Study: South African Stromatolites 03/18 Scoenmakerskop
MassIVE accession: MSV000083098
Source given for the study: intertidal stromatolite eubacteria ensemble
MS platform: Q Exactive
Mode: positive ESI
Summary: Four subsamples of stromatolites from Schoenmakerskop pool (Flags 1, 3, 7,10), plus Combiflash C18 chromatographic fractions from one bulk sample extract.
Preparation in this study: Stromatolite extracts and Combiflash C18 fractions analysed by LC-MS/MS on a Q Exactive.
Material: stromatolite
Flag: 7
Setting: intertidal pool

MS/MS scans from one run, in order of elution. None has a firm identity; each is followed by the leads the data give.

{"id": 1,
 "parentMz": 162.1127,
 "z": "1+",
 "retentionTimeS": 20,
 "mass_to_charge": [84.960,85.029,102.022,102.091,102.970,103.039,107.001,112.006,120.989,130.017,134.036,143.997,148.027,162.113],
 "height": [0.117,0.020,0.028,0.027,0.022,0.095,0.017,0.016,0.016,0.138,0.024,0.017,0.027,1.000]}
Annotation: Best ion formula, uncertain: C7H16NO3+.

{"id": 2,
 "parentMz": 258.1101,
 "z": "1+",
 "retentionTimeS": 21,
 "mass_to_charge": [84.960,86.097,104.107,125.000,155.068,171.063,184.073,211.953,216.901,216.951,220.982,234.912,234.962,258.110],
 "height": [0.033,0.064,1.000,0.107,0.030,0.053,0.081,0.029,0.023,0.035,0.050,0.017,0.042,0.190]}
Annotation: By mass alone: 104.107 C5H14NO+, 86.097 C5H12N+. Often a marker: 104.107 (choline); isomers are possible. Ranked ion formulas (unconfirmed): C8H21NO6P+ (score 0.36, explains 52%). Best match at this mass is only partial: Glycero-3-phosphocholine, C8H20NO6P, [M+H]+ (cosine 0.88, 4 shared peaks).

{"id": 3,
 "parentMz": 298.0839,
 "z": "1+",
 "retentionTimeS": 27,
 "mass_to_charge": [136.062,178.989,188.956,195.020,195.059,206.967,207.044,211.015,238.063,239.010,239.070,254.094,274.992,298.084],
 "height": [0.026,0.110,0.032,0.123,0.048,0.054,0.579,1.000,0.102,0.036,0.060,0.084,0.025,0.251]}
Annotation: Best ion formula, uncertain: C10H17N3NaO4S+. Another ion of the same compound would help confirm this. (p = 0.66).
Fragment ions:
178.989: C5H4N2NaO2S+
195.020: C6H8N2NaO2S+
195.059: C9H11N2OS+
207.044: C6H11N2O4S+ loss of C4H6NNa
211.015: C6H8N2NaO3S+ loss of C4H9NO
238.063: C8H13N3NaO2S+ loss of C2H4O2
254.094: C9H17N3NaO2S+ loss of CO2
298.084: C10H17N3NaO4S+ (precursor)

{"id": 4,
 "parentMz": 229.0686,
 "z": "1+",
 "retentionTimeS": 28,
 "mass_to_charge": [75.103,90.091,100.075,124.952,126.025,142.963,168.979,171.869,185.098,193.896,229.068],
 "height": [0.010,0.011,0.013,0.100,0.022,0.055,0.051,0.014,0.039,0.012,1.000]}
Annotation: Best ion formula, uncertain: C8H14NaO6+. Another ion of the same compound would help confirm this.

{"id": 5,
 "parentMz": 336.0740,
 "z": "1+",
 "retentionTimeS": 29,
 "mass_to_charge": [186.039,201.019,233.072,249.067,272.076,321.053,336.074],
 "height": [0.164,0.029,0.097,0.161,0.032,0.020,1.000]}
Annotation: Tentatively 5'-Deoxy-5'-(methylsulfinyl)adenosine, C[S+]([O-])CC1OC(n2cnc3c(N)ncnc32)C(O)C1O (C11H15N5O4S, [M+Na]+). Class: 5'-deoxyribonucleosides. Another ion of the same compound would help confirm this. (p = 0.67).
Fragment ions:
186.039: C6H5N5NaO+
201.019: C6H10NaO4S+
233.072: C10H14N2NaOS+
249.067: C10H14N2NaO2S+ loss of CHN3O2
272.076: C10H11N5NaO3+ loss of CH4OS
336.074: C11H15N5NaO4S+ (precursor)

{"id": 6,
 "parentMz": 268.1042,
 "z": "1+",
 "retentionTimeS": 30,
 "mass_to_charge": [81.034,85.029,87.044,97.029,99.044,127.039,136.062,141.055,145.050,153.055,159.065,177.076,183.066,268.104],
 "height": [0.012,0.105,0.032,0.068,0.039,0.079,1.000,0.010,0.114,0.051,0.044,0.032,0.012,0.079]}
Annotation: Likely Adenosine, Nc1ncnc2c1ncn2C1OC(CO)C(O)C1O (C10H13N5O4, [M+H]+). (p = 0.78).
Fragment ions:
85.029: C4H5O2+
97.029: C5H5O2+
127.039: C6H7O3+
136.062: C5H6N5+ protonated adenine
145.050: C6H9O4+
159.065: C7H11O4+
268.104: C10H14N5O4+ (precursor)
Ranked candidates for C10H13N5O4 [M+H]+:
Adenosine, Nc1ncnc2c1ncn2C1OC(CO)C(O)C1O 0.78
something else 0.22

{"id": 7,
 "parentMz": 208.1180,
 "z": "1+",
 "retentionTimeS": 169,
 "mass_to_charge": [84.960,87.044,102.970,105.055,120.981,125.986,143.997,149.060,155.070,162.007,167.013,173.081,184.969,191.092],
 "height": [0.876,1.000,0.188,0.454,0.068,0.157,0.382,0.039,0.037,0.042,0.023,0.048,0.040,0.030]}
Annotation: Likely formula C8H14O5 ([M+NH4]+, ion C8H18NO5+). Much of the strong signal is not assigned to this ion.

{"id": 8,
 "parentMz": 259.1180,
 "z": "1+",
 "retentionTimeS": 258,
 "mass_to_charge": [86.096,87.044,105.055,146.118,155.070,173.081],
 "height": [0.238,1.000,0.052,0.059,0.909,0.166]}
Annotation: By mass alone: 155.070 C8H11O3+, 105.055 C4H9O3+, 87.044 C4H7O2+, 86.096 C5H12N+. Often a marker: 86.096 (leucine or isoleucine immonium); isomers are possible. Formula: undetermined. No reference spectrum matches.

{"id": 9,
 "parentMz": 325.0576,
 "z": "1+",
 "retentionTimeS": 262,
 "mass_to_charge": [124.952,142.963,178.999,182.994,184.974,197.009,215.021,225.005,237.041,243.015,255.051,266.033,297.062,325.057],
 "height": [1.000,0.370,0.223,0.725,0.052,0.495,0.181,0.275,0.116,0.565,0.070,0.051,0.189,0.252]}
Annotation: Precursor loses CO to 297.062, C6H10O4 to 178.999. Formula: undetermined. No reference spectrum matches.

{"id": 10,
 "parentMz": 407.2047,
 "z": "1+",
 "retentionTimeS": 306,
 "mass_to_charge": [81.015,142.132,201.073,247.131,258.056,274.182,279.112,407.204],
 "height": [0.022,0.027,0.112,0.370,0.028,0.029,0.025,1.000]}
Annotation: Best ion formula, uncertain: C20H32NaO7+. (p = 0.76).
Fragment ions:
201.073: C7H14NaO5+
247.131: C13H20NaO3+
407.204: C20H32NaO7+ (precursor)

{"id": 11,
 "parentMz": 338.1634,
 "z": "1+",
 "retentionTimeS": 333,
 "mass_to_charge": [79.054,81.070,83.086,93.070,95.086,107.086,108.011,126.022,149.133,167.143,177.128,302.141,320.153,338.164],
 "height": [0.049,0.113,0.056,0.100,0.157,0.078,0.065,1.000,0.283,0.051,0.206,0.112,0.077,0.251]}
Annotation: Likely formula C14H27NO6S ([M+H]+, ion C14H28NO6S+). (p = 0.74).
Fragment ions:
79.054: C6H7+
81.070: C6H9+
83.086: C6H11+
93.070: C7H9+
95.086: C7H11+
107.086: C8H11+
108.011: C2H6NO2S+
126.022: C2H8NO3S+
149.133: C11H17+
167.143: C11H19O+
177.128: C12H17O+
320.153: C14H26NO5S+ loss of H2O
338.164: C14H28NO6S+ (precursor)

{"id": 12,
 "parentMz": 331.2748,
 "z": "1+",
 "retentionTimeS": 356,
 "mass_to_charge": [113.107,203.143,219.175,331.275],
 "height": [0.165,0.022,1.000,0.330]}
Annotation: Likely formula C21H34N2O ([M+H]+, ion C21H35N2O+). Class: Benzene and substituted derivatives. (p = 0.72).
Fragment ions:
113.107: C6H13N2+
219.175: C15H23O+
331.275: C21H35N2O+ (precursor)

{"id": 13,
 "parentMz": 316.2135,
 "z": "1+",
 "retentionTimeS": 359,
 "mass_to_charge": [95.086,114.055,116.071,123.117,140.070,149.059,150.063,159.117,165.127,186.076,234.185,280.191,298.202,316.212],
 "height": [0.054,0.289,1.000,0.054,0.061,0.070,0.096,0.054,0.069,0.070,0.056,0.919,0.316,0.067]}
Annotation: Best ion formula, uncertain: C16H30NO5+. (p = 0.78).
Fragment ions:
95.086: C7H11+
114.055: C5H8NO2+
116.071: C5H10NO2+
123.117: C9H15+
140.070: C7H10NO2+
149.059: C9H9O2+
159.117: C12H15+
165.127: C11H17O+
186.076: C8H12NO4+
234.185: C15H24NO+ loss of CH6O4
280.191: C16H26NO3+ loss of 2 H2O
298.202: C16H28NO4+ loss of H2O
316.212: C16H30NO5+ (precursor)

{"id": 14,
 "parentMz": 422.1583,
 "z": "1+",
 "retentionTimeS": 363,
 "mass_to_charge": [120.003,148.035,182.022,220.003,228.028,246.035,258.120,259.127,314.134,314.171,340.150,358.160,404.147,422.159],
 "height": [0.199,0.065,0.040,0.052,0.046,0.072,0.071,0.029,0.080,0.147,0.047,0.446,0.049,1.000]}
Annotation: Precursor loses H2O to 404.147. Ranked ion formulas (unconfirmed): C18H33NO4PS2+ (score 0.35, explains 94%). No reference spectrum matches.

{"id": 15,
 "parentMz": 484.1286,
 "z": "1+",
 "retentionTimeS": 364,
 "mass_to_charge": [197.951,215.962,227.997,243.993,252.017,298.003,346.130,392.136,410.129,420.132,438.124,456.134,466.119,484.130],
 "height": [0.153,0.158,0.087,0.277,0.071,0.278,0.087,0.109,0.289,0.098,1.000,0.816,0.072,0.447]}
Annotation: Precursor loses CO to 456.134, CH2O2 to 438.124, C2H2O3 to 410.129. Formula: undetermined. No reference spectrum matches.
